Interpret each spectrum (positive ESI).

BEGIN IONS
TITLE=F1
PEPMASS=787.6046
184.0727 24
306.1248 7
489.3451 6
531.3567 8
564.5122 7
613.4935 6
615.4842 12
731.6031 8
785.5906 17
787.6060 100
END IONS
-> Best ion formula, uncertain: C44H85NO8P+. What was isolated is the M+1 isotope of that ion. Eluted at 11.3 min.

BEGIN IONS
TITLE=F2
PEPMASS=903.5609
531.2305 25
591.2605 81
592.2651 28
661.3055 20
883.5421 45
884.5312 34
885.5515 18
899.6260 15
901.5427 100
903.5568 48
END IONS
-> Best ion formula, uncertain: C55H75N4O7+. This scan alone may not settle the call. Eluted at 12.0 min.

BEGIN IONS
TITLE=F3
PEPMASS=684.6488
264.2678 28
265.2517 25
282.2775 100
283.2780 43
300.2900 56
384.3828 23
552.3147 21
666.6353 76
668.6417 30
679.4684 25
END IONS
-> Ion C42H86NO5+, likely [M+H]+ of C42H85NO5; structure open. Eluted at 11.6 min.

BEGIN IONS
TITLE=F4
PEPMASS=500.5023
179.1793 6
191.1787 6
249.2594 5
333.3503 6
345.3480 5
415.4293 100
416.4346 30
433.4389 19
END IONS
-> Best ion formula, uncertain: C31H66NO3+. Eluted at 11.5 min.
Fragment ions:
- 433.4389 C30H57O+ loss of CH9NO2
- 415.4293 C30H55+ loss of CH11NO3
- 191.1787 C14H23+
- 179.1793 C13H23+

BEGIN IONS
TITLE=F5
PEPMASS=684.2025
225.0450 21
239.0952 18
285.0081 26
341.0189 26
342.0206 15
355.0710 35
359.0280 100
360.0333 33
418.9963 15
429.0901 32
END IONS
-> Reads as siloxane background ion. Eluted at 11.8 min.

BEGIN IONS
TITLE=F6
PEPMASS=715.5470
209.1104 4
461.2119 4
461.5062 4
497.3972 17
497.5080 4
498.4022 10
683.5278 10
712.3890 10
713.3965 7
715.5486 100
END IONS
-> Best ion formula, uncertain: C42H76NaO7+. Another ion of the same compound would help confirm this. Eluted at 11.9 min.

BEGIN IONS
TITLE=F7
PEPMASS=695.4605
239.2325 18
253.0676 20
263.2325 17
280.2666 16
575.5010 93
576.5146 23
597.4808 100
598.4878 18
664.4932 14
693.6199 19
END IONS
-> Best ion formula, uncertain: C37H69NaO8P+. Eluted at 11.2 min.

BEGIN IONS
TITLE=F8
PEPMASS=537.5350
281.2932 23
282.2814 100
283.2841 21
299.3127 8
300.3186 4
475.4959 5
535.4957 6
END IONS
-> Composition C34H69N2O2+; not identified further. This scan alone may not settle the call. Eluted at 11.4 min.

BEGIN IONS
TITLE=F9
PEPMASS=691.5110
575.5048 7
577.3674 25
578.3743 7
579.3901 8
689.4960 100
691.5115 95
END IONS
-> Best ion formula, uncertain: C39H72NaO8+. Another ion of the same compound would help confirm this. Eluted at 11.0 min.

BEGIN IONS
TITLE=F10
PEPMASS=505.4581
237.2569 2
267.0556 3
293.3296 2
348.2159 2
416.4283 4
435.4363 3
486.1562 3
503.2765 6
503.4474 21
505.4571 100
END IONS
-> Best ion formula, uncertain: C31H62NaO3+. Another ion of the same compound would help confirm this. Eluted at 11.5 min.

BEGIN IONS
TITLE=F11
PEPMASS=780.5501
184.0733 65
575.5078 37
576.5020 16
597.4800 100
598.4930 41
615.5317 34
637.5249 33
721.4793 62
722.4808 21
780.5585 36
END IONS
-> Tentatively the lipid PC 34:2 (C42H80NO8P, [M+Na]+). Eluted at 12.1 min.
Fragment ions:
- 780.5585 precursor
- 721.4793 C39H71NaO8P+ loss of C3H9N
- 575.5078 C40H65NO+•

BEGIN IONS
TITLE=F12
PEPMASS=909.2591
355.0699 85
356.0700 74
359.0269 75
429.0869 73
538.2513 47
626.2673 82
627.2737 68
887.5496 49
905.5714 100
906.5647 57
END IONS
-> Reads as siloxane background ion. This scan alone may not settle the call. Eluted at 11.6 min.

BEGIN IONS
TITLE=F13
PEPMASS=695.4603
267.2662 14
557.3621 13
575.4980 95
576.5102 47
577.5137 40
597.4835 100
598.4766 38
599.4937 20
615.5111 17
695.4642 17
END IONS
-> Likely the lipid PA 34:2 (C37H69O8P, [M+Na]+). Eluted at 12.0 min.
Fragment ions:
- 695.4642 precursor
- 597.4835 C37H66NaO4+ loss of H3PO4
- 575.4980 C35H68NaO4+
- 557.3621 C30H54O7P+

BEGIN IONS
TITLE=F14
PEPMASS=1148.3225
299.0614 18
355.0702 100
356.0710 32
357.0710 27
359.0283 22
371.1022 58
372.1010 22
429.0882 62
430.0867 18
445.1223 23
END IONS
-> Reads as siloxane background ion. Eluted at 11.2 min.

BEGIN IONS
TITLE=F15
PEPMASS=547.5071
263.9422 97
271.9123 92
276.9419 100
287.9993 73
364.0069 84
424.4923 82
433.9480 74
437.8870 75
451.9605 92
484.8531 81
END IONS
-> Reads as inorganic or metal-containing ion. Eluted at 12.7 min.

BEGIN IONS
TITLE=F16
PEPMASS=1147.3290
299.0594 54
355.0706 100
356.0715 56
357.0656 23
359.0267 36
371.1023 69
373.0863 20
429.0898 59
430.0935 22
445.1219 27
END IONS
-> Reads as siloxane background ion. Eluted at 11.2 min.

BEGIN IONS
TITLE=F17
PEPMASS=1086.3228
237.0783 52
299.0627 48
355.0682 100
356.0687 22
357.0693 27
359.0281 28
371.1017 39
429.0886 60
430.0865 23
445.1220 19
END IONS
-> Reads as siloxane background ion. Eluted at 12.1 min.

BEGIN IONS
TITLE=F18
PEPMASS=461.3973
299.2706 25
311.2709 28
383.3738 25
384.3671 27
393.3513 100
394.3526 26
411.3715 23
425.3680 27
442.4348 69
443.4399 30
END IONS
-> Best ion formula, uncertain: C30H53O3+. Much of the strong signal is not assigned to this ion. Eluted at 11.2 min.

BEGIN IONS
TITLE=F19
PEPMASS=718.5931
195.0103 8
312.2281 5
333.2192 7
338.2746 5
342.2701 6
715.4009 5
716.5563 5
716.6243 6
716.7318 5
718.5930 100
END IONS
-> Best ion formula, uncertain: C42H81NNaO6+. Another ion of the same compound would help confirm this. Eluted at 11.7 min.

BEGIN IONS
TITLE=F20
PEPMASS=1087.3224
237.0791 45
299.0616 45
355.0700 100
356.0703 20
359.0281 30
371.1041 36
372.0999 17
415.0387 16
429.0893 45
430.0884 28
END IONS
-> Reads as siloxane background ion. This scan alone may not settle the call. Eluted at 12.0 min.

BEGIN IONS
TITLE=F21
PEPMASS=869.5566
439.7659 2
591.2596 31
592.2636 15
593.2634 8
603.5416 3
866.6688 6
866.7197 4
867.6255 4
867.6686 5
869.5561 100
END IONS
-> Best ion formula, uncertain: C55H73N4O5+. Eluted at 11.6 min.

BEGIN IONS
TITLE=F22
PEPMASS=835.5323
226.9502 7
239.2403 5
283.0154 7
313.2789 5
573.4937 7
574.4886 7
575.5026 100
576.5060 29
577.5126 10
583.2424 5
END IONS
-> Ion C43H80O13P+, likely [M+H]+ of C43H79O13P; structure open. Class: Glycerophospholipids. This scan alone may not settle the call. Eluted at 12.1 min.
Fragment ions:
- 575.5026 C37H67O4+
- 283.0154 C15H8O4P+

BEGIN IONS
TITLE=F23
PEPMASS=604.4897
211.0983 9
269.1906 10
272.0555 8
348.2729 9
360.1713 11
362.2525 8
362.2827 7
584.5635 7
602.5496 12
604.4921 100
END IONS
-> Best ion formula, uncertain: C35H67NNaO5+. Another ion of the same compound would help confirm this. Eluted at 11.2 min.

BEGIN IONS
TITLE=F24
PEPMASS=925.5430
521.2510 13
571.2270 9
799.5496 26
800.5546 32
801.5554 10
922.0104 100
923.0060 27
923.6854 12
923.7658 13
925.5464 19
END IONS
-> Best ion formula, uncertain: C55H74N4NaO7+. Much of the strong signal is not assigned to this ion. Eluted at 11.5 min.

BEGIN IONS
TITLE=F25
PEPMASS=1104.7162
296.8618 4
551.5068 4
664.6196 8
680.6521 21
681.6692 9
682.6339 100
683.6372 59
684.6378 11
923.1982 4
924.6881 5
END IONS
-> Tentatively MIPC-D (C24), CCCCCCCCCCCCCCCCCCCCCC(O)C(O)C(=O)NC(COP(=O)(O)OC1C(O)C(O)C(O)C(O)C1OC1OC(CO)C(O)C(O)C1O)C(O)C(O)CCCCCCCCCCCCCC or a related isomer (C54H106NO19P, [M+H]+). Eluted at 12.2 min.
Structure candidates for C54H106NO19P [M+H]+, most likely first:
- MIPC-D (C24), CCCCCCCCCCCCCCCCCCCCCC(O)C(O)C(=O)NC(COP(=O)(O)OC1C(O)C(O)C(O)C(O)C1OC1OC(CO)C(O)C(O)C1O)C(O)C(O)CCCCCCCCCCCCCC: 10%
- other: 90%
Fragment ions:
- 924.6881 C49H99NO12P+
- 682.6339 C42H84NO5+
- 680.6521 C43H86NO4+

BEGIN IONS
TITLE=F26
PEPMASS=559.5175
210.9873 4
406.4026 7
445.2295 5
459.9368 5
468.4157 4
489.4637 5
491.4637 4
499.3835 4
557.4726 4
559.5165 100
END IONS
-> Composition C34H68N2NaO2+; not identified further. Another ion of the same compound would help confirm this. Eluted at 11.4 min.

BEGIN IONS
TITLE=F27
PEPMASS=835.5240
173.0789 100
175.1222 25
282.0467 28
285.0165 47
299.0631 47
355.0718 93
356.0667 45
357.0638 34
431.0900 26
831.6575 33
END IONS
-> Reads as siloxane background ion. This scan alone may not settle the call. Eluted at 11.4 min.

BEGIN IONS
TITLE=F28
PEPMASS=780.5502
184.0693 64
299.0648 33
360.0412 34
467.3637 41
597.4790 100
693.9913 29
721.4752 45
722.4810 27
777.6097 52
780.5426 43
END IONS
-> Ion C42H80NNaO8P+, likely [M+Na]+ of C42H80NO8P; structure open. Eluted at 11.2 min.

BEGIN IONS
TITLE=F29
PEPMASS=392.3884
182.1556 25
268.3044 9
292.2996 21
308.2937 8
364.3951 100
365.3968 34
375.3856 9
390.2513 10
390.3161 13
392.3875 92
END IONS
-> Best ion formula, uncertain: C26H50NO+. Eluted at 11.2 min.
Fragment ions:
- 392.3875 precursor
- 364.3951 C25H50N+ loss of CO
- 308.2937 C20H38NO+ loss of C6H12
- 292.2996 C20H38N+

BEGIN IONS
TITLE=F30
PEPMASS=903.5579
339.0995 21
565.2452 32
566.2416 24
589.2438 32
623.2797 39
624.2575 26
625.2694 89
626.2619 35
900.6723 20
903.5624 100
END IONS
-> Best ion formula, uncertain: C55H75N4O7+. This scan alone may not settle the call. Eluted at 11.3 min.

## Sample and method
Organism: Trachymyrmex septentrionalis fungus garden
MS platform: maXis
This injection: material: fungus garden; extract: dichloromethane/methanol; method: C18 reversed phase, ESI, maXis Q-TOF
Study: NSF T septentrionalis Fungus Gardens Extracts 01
